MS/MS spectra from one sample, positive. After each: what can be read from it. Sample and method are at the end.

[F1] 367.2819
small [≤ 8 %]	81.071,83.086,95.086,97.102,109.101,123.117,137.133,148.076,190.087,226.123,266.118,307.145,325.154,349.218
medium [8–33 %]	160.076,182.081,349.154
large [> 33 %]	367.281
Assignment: Fragments with one fitting formula: 123.117 C9H15+, 109.101 C8H13+, 95.086 C7H11+, 83.086 C6H11+, 81.071 C6H9+. No formula scored well. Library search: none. Eluted at 14.5 min.

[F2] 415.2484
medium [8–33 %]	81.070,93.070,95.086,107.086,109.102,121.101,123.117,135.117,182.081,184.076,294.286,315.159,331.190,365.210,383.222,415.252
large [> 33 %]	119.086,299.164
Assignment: Losses from the precursor: CH4O to 383.222. Ion formula probably C25H35O5+. A better scan would help confirm this. Eluted at 14.6 min.

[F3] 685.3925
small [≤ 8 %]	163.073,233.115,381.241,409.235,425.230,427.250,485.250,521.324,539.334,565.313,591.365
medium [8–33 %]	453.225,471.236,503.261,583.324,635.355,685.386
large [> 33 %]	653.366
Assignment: No formula scored well. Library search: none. Eluted at 14.6 min.

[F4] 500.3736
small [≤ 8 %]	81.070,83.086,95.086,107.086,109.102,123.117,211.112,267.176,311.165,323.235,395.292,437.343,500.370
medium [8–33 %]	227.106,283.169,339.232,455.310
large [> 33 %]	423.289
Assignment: Likely formula C31H46O4 ([M+NH4]+, ion C31H50NO4+). Eluted at 14.6 min.

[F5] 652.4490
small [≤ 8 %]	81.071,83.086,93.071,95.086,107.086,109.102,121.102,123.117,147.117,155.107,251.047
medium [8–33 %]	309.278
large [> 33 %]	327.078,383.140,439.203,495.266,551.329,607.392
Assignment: Losses from the precursor: C2H7N to 607.392. Fragments with one fitting formula: 155.107 C9H15O2+, 123.117 C9H15+, 109.102 C8H13+. Ranked ion formulas (unconfirmed): C40H63NO4P+ (score 0.11, explains 92%). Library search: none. Eluted at 14.6 min.

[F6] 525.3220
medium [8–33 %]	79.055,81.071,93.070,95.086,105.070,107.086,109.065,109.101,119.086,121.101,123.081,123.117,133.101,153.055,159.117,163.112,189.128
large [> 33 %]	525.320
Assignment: Ion formula probably C32H45O6+. Eluted at 14.6 min.

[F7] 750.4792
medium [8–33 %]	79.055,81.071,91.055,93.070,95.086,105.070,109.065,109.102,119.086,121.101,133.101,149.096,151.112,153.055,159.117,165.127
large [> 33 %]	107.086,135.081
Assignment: Ion formula probably C41H68NO11+. Eluted at 14.7 min.
Candidates for C41H67NO11 [M+H]+, with the chance of each: 0.22 Venturicidin A, CCC(=O)C(C)C(O)C(C)CC(C)C1OC(=O)CC2(O)CC=C(C)C(O2)C(C)=CCCCC(OC2CC(OC(N)=O)C(O)C(C)O2)C=CC(C)CC1C | 0.78 not listed

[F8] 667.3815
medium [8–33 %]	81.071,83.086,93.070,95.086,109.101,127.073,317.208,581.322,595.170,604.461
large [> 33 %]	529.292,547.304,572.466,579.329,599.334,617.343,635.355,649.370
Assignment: Fragments with one fitting formula: 109.101 C8H13+, 95.086 C7H11+, 93.070 C7H9+, 83.086 C6H11+, 81.071 C6H9+. No formula scored well. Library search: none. Eluted at 14.7 min.

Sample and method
Source given for the study: Streptomyces
Instrument: Q Exactive
Study design: Streptomyces species, including clavulanic acid producers, were grown on solid media and extracted with methanol (M) or PBS. Extracts were compared by untargeted LC-MS/MS to link metabolites to biosynthetic gene clusters. Runs include overexpression and knockout strains versus wild type, several media, environmental samples, media controls and blanks.
Extract: methanol
Data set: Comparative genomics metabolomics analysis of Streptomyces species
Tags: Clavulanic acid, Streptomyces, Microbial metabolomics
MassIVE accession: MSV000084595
